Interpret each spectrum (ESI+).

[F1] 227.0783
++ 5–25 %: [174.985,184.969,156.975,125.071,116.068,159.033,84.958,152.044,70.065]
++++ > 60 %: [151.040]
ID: Best ion formula, uncertain: C11H12N2NaO2+. This ion alone may not settle the call. Confidence 0.54. Retention time: 0.9 min.
Fragment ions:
- 70.065: C4H8N+
- 116.068: C5H10NO2+
- 125.071: C6H9N2O+

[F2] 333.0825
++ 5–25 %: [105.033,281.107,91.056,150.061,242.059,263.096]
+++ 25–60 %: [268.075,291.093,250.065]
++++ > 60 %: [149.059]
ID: Likely calcium adduct ion: CaC14H19N3O2S+. Confidence 0.56. Retention time: 1.9 min.

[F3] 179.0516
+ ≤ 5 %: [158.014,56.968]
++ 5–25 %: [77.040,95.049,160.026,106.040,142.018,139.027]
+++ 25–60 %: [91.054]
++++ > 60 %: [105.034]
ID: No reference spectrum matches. Tentative formulas, best first: C10H11OS+ (64% of fragment height). Top candidate: [M+H]+ of C10H10OS. Assuming C10H11OS+: fragments: 105.034 C7H5O+, 95.049 C6H7O+, 91.054 C7H7+, 77.040 C6H5+. Retention time: 1.8 min.

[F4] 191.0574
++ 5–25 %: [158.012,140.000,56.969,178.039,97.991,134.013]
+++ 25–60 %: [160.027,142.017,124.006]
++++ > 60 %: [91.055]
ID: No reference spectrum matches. Tentative formulas, best first: C8H7N4O2+ (41% of fragment height). Retention time: 2.0 min.

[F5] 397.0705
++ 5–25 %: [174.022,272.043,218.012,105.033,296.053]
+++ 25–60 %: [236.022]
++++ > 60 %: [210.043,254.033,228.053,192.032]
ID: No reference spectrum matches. Tentative formulas, best first: C16H17N2O8S+ (95% of fragment height). Retention time: 1.4 min.

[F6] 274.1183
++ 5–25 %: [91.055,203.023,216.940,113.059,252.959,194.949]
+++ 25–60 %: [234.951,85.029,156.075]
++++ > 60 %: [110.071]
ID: [M+H]+ of C14H15N3O3; best candidate, uncertain: O=C(Cc1ccccc1)NC(Cc1cnc[nH]1)C(=O)O. Likely class: Carboxylic acids and derivatives. Confidence 0.58. Retention time: 0.8 min.
Candidates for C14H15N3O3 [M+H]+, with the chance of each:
- 0.58 O=C(Cc1ccccc1)NC(Cc1cnc[nH]1)C(=O)O
- 0.42 something else
Fragment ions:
- 85.029: C4H5O2+
- 91.055: C7H7+
- 110.071: C5H8N3+
- 113.059: C6H9O2+
- 156.075: C6H10N3O2+

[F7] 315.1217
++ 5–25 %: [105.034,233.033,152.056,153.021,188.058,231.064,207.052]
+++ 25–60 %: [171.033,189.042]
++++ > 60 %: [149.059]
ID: Best ion formula, uncertain: C18H19O5+. This scan alone may not settle the call. Much of the strong signal is not assigned to this ion. Retention time: 0.8 min.

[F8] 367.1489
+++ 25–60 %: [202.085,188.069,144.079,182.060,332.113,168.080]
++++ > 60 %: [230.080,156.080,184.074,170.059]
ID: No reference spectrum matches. Tentative formulas, best first: C17H23N2O7+ (96% of fragment height). Retention time: 0.5 min.

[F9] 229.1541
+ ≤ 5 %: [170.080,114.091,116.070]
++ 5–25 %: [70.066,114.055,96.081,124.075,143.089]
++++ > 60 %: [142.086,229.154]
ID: [M]+ of C11H21N2O3; best candidate, uncertain: Tmap, CC(C(=O)N1CCCC1C(=O)[O-])[N+](C)(C)C. Confidence 0.68. Retention time: 0.4 min.
Candidates, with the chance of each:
- 0.68 Tmap, CC(C(=O)N1CCCC1C(=O)[O-])[N+](C)(C)C as [M]+
- 0.03 C[N+](C)(C)CCC(=O)N1CCCC1C(=O)O as [M]+ (in silico)
- 0.29 something else
Fragment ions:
- 70.066: C4H8N+
- 96.081: C6H10N+
- 114.055: C5H8NO2+
- 124.075: C7H10NO+
- 142.086: C7H12NO2+
- 229.154: C11H21N2O3+ (precursor)

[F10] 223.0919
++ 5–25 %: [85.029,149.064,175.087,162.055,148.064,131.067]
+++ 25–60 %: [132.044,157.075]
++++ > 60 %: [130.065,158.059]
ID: Composition C7H15N2O6+; not identified further. This scan alone may not settle the call. Much of the strong signal is not assigned to this ion. Retention time: 0.4 min.

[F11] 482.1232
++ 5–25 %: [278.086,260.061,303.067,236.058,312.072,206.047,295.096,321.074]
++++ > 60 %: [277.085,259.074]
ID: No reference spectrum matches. Tentative formulas, best first: C21H25NO10P+ (100% of fragment height). Retention time: 1.6 min.

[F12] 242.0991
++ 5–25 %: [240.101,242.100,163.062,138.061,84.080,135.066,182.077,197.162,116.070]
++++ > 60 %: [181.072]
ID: Best ion formula, uncertain: C9H17NNaO5+. This ion alone may not settle the call. Retention time: 0.6 min.

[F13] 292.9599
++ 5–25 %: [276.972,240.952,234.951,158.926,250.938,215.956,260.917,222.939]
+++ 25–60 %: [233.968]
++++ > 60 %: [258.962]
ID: Reads as inorganic or metal-containing ion. Confidence 0.80. Retention time: 0.1 min.

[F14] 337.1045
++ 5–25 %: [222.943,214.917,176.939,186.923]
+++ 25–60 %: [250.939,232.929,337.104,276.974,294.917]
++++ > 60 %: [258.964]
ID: Best ion formula, uncertain: C18H18NaO5+. This ion alone may not settle the call. Much of the strong signal is not assigned to this ion. Retention time: 0.0 min.

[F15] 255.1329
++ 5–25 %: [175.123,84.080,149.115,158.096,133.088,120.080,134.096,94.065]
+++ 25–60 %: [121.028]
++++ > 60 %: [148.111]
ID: Ion C12H19N2O4+, likely [M+H]+ of C12H18N2O4; structure open. Confidence 0.88. Retention time: 0.7 min.
Candidates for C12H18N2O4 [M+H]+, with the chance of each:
- 0.30 pyrraline, NC(CCCCn1c(C=O)ccc1CO)C(=O)O
- 0.70 something else
Fragment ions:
- 84.080: C5H10N+
- 94.065: C6H8N+
- 120.080: C8H10N+
- 121.028: C7H5O2+
- 134.096: C9H12N+
- 148.111: C10H14N+
- 158.096: C11H12N+
- 175.123: C11H15N2+

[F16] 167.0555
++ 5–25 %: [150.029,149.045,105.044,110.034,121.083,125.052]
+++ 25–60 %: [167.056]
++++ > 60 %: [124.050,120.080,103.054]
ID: Ion C6H7N4O2+, likely [M+H]+ of C6H6N4O2; structure open. Retention time: 0.4 min.

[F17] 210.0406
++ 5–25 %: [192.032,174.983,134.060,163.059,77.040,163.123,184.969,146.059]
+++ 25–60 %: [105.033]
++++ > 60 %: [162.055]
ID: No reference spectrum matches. Tentative formulas, best first: C9H8NO5+ (48% of fragment height). Top candidate: [M+H]+ of C9H7NO5. Assuming C9H8NO5+: fragment formulas: 105.033 C7H5O+, 77.040 C6H5+. Retention time: 1.6 min.

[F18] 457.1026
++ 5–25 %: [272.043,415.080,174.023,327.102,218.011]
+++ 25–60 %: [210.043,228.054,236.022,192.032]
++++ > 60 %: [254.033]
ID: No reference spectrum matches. Tentative formulas, best first: C17H21N4O9S+ (100% of fragment height). Retention time: 1.4 min.

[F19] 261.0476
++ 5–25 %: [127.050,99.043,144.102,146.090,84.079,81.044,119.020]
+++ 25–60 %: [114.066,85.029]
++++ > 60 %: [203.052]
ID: Best ion formula, uncertain: C7H14KN2O6+. This ion alone may not settle the call. Much of the strong signal is not assigned to this ion. Retention time: 0.3 min.

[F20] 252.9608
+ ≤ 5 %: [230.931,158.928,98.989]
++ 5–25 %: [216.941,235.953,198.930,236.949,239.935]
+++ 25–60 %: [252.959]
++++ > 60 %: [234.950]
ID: Reads as inorganic or metal-containing ion. Confidence 0.80. Retention time: 0.1 min.

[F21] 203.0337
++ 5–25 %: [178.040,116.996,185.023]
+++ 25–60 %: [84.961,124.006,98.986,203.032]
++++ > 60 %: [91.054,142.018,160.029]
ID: Best ion formula, uncertain: C11H7O4+. Much of the strong signal is not assigned to this ion. Retention time: 1.9 min.

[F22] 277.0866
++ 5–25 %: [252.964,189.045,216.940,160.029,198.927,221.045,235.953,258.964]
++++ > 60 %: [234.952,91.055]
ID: Reads as inorganic or metal-containing ion. Confidence 0.80. Retention time: 1.9 min.

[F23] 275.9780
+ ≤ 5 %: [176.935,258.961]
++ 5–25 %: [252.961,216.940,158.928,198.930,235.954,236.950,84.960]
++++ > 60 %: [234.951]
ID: Reads as inorganic or metal-containing ion. Confidence 0.80. Retention time: 0.2 min.

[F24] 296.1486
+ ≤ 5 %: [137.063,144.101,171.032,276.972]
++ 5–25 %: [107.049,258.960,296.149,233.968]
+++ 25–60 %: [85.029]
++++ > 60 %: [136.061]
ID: Ion C15H22NO5+, likely [M+H]+ of C15H21NO5; structure open. This scan alone may not settle the call. Confidence 0.71. Retention time: 0.9 min.
Candidates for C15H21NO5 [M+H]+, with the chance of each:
- 0.43 4-hydroxyphenylacetoylcarnitine, C[N+](C)(C)CC(CC(=O)[O-])OC(=O)Cc1ccc(O)cc1
- 0.04 C[N+](C)(C)CC(CC(=O)[O-])OC(=O)Cc1cccc(O)c1 (in silico)
- 0.53 something else
Fragment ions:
- 85.029: C4H5O2+
- 107.049: C7H7O+
- 136.061: C4H10NO4+
- 144.101: C7H14NO2+
- 296.149: C15H22NO5+ (precursor)

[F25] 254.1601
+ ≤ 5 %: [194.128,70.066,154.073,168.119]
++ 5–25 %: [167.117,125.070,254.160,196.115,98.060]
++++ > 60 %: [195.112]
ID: Tentatively Verpacamide A, NC(N)=NCCCC1NC(=O)C2CCCN2C1=O or a related isomer (C11H19N5O2, [M+H]+). Likely class: Carboxylic acids and derivatives. Confidence 0.59. Retention time: 0.4 min.
Candidates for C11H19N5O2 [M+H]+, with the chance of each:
- 0.59 Verpacamide A, NC(N)=NCCCC1NC(=O)C2CCCN2C1=O
- 0.41 something else
Fragment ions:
- 98.060: C5H8NO+
- 125.070: C6H9N2O+
- 167.117: C9H15N2O+
- 195.112: C10H15N2O2+
- 254.160: C11H20N5O2+ (precursor)

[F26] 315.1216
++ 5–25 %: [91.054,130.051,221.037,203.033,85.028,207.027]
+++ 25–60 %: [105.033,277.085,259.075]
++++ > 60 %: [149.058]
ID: Tentatively Diethylene glycol dibenzoate, O=C(OCCOCCOC(=O)c1ccccc1)c1ccccc1 or a related isomer (C18H18O5, [M+H]+). This scan alone may not settle the call. Confidence 0.69. Retention time: 2.0 min.
Candidates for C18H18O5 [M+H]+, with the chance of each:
- 0.40 Diethylene glycol dibenzoate, O=C(OCCOCCOC(=O)c1ccccc1)c1ccccc1
- 0.60 something else
Fragment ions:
- 85.028: C4H5O2+
- 91.054: C7H7+
- 105.033: C7H5O+
- 149.058: C9H9O2+
- 203.033: C11H7O4+
- 207.027: C10H7O5+

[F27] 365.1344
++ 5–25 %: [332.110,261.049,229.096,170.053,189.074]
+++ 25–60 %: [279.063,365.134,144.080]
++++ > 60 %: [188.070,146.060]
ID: Likely calcium adduct ion: CaC16H25N2O5+. Confidence 0.51. Retention time: 0.9 min.

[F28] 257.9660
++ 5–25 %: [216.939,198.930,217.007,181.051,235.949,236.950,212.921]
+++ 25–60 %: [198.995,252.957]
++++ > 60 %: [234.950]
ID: Reads as inorganic or metal-containing ion. Confidence 0.80. Retention time: 0.1 min.

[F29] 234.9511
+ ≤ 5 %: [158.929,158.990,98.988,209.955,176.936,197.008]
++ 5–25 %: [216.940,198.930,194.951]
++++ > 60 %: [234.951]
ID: Reads as inorganic or metal-containing ion. Confidence 0.80. Retention time: 0.1 min.

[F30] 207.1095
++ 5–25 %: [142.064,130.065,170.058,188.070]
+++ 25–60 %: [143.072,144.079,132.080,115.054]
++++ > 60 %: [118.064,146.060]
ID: [M+Na]+ of C9H16N2O2, probably N-[3-(2-oxopyrrolidin-1-yl)propyl]acetamide, CC(=O)NCCCN1CCCC1=O. This ion alone may not settle the call. Confidence 0.71. Retention time: 0.8 min.
Fragment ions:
- 115.054: C9H7+
- 118.064: C8H8N+
- 130.065: C9H8N+
- 132.080: C9H10N+
- 144.079: C8H11NNa+

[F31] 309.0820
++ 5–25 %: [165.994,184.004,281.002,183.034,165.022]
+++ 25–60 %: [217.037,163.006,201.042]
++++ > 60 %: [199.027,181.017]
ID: Likely calcium adduct ion: CaC14H21O3S+. Confidence 0.57. Retention time: 2.1 min.

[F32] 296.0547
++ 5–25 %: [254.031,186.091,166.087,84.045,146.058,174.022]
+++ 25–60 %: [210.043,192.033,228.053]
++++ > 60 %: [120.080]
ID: Likely calcium adduct ion: CaC10H14N3O5+. Confidence 0.51. Retention time: 1.5 min.

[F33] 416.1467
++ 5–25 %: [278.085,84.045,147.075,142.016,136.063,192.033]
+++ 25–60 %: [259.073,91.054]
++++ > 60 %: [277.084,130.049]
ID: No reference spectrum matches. Tentative formulas, best first: C20H22N3O7+ (97% of fragment height). Fragments with one fitting formula: 84.045 C4H6NO+. Retention time: 1.7 min.

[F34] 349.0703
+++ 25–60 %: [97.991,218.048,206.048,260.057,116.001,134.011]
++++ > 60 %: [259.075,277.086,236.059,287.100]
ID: Likely calcium adduct ion: CaC14H17N2O6+. Confidence 0.61. Retention time: 1.8 min.

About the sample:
Species: Homo sapiens
Acquired on: impact
Study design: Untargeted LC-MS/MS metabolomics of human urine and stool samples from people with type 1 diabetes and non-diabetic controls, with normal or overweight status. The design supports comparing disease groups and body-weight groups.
This injection: material: Urine; method: C18 RP-UHPLC, positive mode, Bruker Maxis Impact; clinical group: type 1 diabetes
Title: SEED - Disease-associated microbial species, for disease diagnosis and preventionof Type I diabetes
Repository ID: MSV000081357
